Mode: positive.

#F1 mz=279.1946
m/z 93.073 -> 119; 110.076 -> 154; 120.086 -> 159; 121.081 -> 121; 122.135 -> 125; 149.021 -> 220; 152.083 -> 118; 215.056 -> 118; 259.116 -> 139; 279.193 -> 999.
The ion is C15H28NaO3+. This ion alone may not settle the call. Some main peaks are unassigned, so the spectrum may be mixed. Eluted at 6.2 min.

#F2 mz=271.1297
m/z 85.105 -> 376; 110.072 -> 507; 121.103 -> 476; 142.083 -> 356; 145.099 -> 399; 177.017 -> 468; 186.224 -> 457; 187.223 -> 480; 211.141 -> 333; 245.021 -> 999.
Fragments with one fitting formula: 121.103 C9H13+. Eluted at 6.2 min.

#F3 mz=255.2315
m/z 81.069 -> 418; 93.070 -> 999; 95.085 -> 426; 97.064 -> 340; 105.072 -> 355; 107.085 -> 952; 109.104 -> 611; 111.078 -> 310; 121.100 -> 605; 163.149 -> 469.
The ion is C16H31O2+. Some main peaks are unassigned, so the spectrum may be mixed. Eluted at 6.3 min.

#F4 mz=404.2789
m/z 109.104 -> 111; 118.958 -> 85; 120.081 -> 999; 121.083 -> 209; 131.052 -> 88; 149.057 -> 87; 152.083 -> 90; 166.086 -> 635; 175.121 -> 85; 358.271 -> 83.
Likely formula C24H37NO4 ([M+H]+, ion C24H38NO4+). Confidence 0.71. Eluted at 6.4 min.
Peaks: 358.271: C23H36NO2+ | 166.086: C9H12NO2+ | 120.081: C8H10N+

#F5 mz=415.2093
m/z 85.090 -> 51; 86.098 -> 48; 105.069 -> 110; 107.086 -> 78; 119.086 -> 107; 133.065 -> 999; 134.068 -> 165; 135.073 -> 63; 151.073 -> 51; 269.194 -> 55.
The ion is C24H31O6+. This scan alone may not settle the call. Confidence 0.91. Eluted at 6.4 min.
Peaks: 133.065: C9H9O+ | 119.086: C9H11+ | 107.086: C8H11+ | 105.069: C8H9+
Chance of each structure for C24H30O6 [M+H]+: Dimethyldibenzylidene sorbitol, Cc1ccc(C2OC3COC(c4ccc(C)c(C)c4)OC3C(C(O)CO)O2)cc1C (7%) | CCc1ccc(C2OC3COC(c4ccc(CC)cc4)OC3C(C(O)CO)O2)cc1 (4%) | other (89%)

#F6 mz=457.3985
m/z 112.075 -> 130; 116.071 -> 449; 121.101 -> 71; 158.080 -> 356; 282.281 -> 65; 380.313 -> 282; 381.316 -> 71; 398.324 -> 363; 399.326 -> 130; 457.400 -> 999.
Precursor loses C3H9N to 398.324. Fragments with one fitting formula: 116.071 C5H10NO2+. Ranked ion formulas (unconfirmed): C26H53N2O4+ 0.27. Eluted at 6.5 min.

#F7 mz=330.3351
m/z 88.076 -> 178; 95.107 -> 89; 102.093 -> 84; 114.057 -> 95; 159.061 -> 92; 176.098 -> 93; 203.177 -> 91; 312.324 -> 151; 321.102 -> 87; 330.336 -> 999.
Tentative composition C20H44NO2+. This scan alone may not settle the call. Eluted at 6.7 min.

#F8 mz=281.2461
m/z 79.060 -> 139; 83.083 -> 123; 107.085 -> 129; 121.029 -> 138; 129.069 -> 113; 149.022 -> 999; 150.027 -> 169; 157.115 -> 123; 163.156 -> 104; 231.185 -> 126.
Tentative composition C18H33O2+. This scan alone may not settle the call. Some main peaks are unassigned, so the spectrum may be mixed. Eluted at 7.4 min.

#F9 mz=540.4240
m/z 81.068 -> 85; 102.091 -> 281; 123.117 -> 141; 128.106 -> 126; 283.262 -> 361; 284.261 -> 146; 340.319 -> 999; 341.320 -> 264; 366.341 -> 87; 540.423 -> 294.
Likely formula C31H57NO6 ([M+H]+, ion C31H58NO6+). Confidence 0.75. Eluted at 7.5 min.
Peaks: 540.423: precursor | 340.319: C21H42NO2+ | 284.261: C17H34NO2+ | 283.262: C18H35O2+ | 128.106: C7H14NO+ | 123.117: C9H15+ | 102.091: C5H12NO+ | 81.068: C6H9+
Chance of each structure for C31H57NO6 [M+H]+: CCCCCCCCCCCCCCCC(=O)OCCN1C(C)(C)CC(OC(=O)CCC(=O)O)CC1(C)C (in silico) (23%) | other (77%)

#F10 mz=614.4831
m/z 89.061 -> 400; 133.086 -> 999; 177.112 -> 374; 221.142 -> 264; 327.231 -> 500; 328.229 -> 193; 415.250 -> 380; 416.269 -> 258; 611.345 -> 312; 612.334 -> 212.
Tentative composition C31H68NO10+. Confidence 0.65. Eluted at 7.6 min.
Peaks: 415.250: C18H39O10+ | 328.229: C21H30NO2+ | 327.231: C22H31O2+ | 177.112: C8H17O4+ | 133.086: C6H13O3+ | 89.061: C4H9O2+

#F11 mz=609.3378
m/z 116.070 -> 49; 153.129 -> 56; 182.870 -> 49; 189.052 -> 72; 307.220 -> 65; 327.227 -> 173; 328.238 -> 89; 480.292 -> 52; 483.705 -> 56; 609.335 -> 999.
Precursor loses C5H7NO3 to 480.292. Fragments with one fitting formula: 116.070 C5H10NO2+. Eluted at 7.6 min.

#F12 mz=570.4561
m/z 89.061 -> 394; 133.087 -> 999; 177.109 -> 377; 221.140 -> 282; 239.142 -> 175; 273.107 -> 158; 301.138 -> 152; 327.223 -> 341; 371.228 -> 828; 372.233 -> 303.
Likely formula C29H60O9 ([M+NH4]+, ion C29H64NO9+). Class: Organooxygen compounds. This scan alone may not settle the call. Confidence 0.82. Eluted at 7.6 min.
Peaks: 371.228: C16H35O9+ | 239.142: C17H19O+ | 221.140: C10H21O5+ | 133.087: C6H13O3+ | 89.061: C4H9O2+
Chance of each structure for C29H60O9 [M+NH4]+: CCCCCCCCCCCC(C)OCCOCCOCCOCCOCCOCCOCCOCCO (22%) | CCCCCCCCCCCCCOCCOCCOCCOCCOCCOCCOCCOCCO (15%) | other (63%)

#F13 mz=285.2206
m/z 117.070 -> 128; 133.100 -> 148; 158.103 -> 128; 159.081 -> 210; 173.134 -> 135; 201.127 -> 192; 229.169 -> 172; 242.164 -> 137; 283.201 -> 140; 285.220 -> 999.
Tentative composition C20H29O+. Eluted at 7.8 min.

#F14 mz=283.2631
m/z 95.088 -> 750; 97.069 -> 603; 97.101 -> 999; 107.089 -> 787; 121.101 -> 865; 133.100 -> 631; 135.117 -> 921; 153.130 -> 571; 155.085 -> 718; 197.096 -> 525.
Tentative composition C18H35O2+. Some main peaks are unassigned, so the spectrum may be mixed. Eluted at 8.0 min.

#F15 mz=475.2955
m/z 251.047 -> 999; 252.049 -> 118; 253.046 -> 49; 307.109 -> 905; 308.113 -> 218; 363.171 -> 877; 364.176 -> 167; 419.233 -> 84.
Tentatively bis(2,4-ditert-butylphenyl) hydrogen phosphate, CC(C)(C)c1ccc(OP(=O)(O)Oc2ccc(C(C)(C)C)cc2C(C)(C)C)c(C(C)(C)C)c1 (C28H43O4P, [M+H]+). Confidence 0.57. Eluted at 8.1 min.
Peaks: 419.233: C24H36O4P+ | 363.171: C20H28O4P+ | 307.109: C16H20O4P+
Chance of each structure for C28H43O4P [M+H]+: bis(2,4-ditert-butylphenyl) hydrogen phosphate, CC(C)(C)c1ccc(OP(=O)(O)Oc2ccc(C(C)(C)C)cc2C(C)(C)C)c(C(C)(C)C)c1 (57%) | other (43%)

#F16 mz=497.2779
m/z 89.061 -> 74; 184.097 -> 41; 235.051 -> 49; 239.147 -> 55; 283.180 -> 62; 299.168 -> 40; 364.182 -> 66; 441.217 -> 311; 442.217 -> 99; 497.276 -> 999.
Tentatively bis(2,4-ditert-butylphenyl) hydrogen phosphate, CC(C)(C)c1ccc(OP(=O)(O)Oc2ccc(C(C)(C)C)cc2C(C)(C)C)c(C(C)(C)C)c1 (C28H43O4P, [M+Na]+). This ion alone may not settle the call. Confidence 0.54. Eluted at 8.1 min.
Peaks: 497.276: precursor | 441.217: C24H35NaO4P+

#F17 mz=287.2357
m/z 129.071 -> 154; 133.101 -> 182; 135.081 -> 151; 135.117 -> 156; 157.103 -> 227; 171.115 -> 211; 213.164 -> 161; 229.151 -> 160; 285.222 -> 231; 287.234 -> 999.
Tentative composition C20H31O+. Confidence 0.89. Eluted at 8.1 min.
Peaks: 287.234: precursor | 213.164: C16H21+ | 157.103: C12H13+ | 135.117: C10H15+ | 135.081: C9H11O+ | 133.101: C10H13+ | 129.071: C10H9+

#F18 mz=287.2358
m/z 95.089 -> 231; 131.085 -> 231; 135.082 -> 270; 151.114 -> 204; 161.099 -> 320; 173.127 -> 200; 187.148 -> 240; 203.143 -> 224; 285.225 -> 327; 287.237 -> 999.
Tentative composition C20H31O+. Eluted at 8.2 min.

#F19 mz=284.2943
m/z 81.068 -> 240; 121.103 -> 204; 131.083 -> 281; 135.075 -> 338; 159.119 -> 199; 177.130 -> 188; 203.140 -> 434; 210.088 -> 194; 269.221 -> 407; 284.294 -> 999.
Tentative composition C18H38NO+. Some main peaks are unassigned, so the spectrum may be mixed. Eluted at 8.8 min.

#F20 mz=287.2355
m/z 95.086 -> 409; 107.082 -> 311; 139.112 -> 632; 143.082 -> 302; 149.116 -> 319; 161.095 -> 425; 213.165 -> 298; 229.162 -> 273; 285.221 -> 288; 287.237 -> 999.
The ion is C20H31O+. Eluted at 8.8 min.

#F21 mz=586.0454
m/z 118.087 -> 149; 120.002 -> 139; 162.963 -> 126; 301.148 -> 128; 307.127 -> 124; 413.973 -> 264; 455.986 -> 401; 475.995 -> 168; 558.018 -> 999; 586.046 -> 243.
Precursor loses C2H4 to 558.018. Fragments with one fitting formula: 118.087 C5H12NO2+. Ranked ion formulas (unconfirmed): C15H23N3NaO16P2+ 0.23. Eluted at 9.0 min.

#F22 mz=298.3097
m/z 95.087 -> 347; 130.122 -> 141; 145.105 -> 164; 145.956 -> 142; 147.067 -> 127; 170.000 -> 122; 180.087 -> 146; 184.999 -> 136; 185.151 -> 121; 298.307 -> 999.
Tentative composition C19H40NO+. Eluted at 9.0 min.

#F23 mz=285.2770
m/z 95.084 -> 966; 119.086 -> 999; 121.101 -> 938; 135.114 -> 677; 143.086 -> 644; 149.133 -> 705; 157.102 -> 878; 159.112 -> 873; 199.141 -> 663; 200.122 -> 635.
Tentative composition C18H37O2+. This scan alone may not settle the call. Some main peaks are unassigned, so the spectrum may be mixed. Eluted at 9.3 min.

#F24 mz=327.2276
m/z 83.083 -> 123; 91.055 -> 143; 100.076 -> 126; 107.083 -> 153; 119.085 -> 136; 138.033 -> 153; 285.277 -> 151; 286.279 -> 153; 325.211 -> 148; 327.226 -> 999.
Tentative composition C20H32NaO2+. This ion alone may not settle the call. Eluted at 9.4 min.

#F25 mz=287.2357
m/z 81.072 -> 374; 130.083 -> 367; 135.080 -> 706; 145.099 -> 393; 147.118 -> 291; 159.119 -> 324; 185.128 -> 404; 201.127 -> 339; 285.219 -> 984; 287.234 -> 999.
Tentative composition C20H31O+. Eluted at 9.5 min.

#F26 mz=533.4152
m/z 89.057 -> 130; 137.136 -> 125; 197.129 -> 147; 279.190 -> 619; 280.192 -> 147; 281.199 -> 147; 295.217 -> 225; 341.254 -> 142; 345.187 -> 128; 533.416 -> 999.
No confident match or formula. Eluted at 9.5 min.

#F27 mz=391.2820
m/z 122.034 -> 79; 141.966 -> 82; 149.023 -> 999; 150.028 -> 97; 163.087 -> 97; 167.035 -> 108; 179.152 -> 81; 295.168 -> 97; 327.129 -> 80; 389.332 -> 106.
Tentative composition C24H39O4+. Class: Benzene and substituted derivatives. Confidence 0.87. Eluted at 9.6 min.
Peaks: 167.035: C8H7O4+ | 149.023: C8H5O3+

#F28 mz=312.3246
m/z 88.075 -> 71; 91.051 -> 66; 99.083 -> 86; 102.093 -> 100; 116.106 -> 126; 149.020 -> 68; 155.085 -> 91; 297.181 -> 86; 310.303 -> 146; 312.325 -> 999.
Tentative composition C20H42NO+. This scan alone may not settle the call. Eluted at 9.6 min.

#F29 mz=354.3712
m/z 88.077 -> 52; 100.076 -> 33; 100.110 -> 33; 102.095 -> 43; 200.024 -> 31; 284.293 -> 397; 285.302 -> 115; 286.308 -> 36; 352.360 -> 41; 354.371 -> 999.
Likely formula C23H47NO ([M+H]+, ion C23H48NO+). Confidence 0.75. Eluted at 9.8 min.
Peaks: 354.371: precursor | 284.293: C18H38NO+ | 100.076: C5H10NO+ | 88.077: C4H10NO+
Chance of each structure for C23H47NO [M+H]+: amylamine-C18:0, CCCCCCCCCCCCCCCCCC(=O)NCCCCC (9%) | N-(3-methylbutyl)octadecanamide, CCCCCCCCCCCCCCCCCC(=O)NCCC(C)C (6%) | other (85%)

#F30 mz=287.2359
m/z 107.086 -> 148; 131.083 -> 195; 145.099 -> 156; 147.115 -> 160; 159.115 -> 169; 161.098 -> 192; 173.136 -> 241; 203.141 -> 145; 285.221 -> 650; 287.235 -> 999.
Fragments with one fitting formula: 107.086 C8H11+. Eluted at 10.0 min.

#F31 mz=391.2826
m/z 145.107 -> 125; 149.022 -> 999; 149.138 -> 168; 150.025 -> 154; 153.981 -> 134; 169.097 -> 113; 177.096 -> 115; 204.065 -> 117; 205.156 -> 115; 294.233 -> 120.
Tentative composition C24H39O4+. This scan alone may not settle the call. Confidence 0.84. Eluted at 10.0 min.
Peaks: 205.156: C14H21O+ | 149.022: C8H5O3+

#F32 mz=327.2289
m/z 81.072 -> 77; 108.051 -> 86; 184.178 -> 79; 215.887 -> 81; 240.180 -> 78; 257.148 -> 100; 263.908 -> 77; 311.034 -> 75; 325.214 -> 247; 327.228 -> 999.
Fragments with one fitting formula: 81.072 C6H9+. Eluted at 10.5 min.

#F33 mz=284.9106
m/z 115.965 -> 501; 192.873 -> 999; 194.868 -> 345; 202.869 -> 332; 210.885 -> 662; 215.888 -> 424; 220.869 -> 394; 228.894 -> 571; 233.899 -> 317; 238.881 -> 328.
Likely inorganic or metal-containing ion. Confidence 0.80. Eluted at 11.0 min.

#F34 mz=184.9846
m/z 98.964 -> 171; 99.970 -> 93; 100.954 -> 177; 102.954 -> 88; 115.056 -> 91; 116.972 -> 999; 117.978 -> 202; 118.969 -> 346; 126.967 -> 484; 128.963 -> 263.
Likely inorganic or metal-containing ion. Confidence 0.80. Eluted at 11.0 min.

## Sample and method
Source given for the study: environmental samples
MS platform: maXis
Preparation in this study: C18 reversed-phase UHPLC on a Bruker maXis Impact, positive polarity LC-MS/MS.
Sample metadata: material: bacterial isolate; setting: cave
Study: Cave Bacteria Metabolic Profiling
Accession: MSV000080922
